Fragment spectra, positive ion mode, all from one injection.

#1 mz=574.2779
Abundant: 574.2770
Less abundant: 439.2289 [C22H40KO4S+],557.2399,572.2722
Low abundance: 113.0670,256.2577,325.1125,337.2552,421.2116 [C25H34KO3+],423.1885 [C24H32KO4+],443.2880,457.2376,475.2572,554.2527
ID: Best ion formula, uncertain: C26H49KNO8S+. Another ion of the same compound would help confirm this. Retention 4.6 min.

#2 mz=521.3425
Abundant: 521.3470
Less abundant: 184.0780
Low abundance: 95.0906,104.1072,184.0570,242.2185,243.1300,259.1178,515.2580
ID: The ion is C28H50NaO7+. Another ion of the same compound would help confirm this. Retention 6.7 min.

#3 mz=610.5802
Abundant: 200.9558,283.2619 [C18H35O2+]
Less abundant: 284.2620
Low abundance: 111.1214,135.0048,216.9284,226.8723,269.9940,283.1472,283.3355 [C20H43+],311.2508,336.9260
ID: A weak lead: FA 16:1 ester of isopropanol, C19H36O2, [2M+NH4]+. Another ion of the same compound would help confirm this. Retention 8.3 min.

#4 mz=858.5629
Abundant: 184.0748
Less abundant: 146.9845 [C4H4O4P+],155.1816,200.9539 [C4H3NaO6P+],216.9123,585.5124,731.4880,731.5229,732.4869,790.5876,798.5244
Low abundance: 673.4763,791.5596,798.4762
ID: Best ion formula, uncertain: C47H82NNaO9P+. Another ion of the same compound would help confirm this. Retention 8.4 min.

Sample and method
Source given for the study: animalia
MS platform: maXis
Preparation in this study: Bile extracts, positive mode LC-MS/MS on a Bruker maXis instrument.
Material: bile
Method: positive mode LC-MS/MS, maXis
Data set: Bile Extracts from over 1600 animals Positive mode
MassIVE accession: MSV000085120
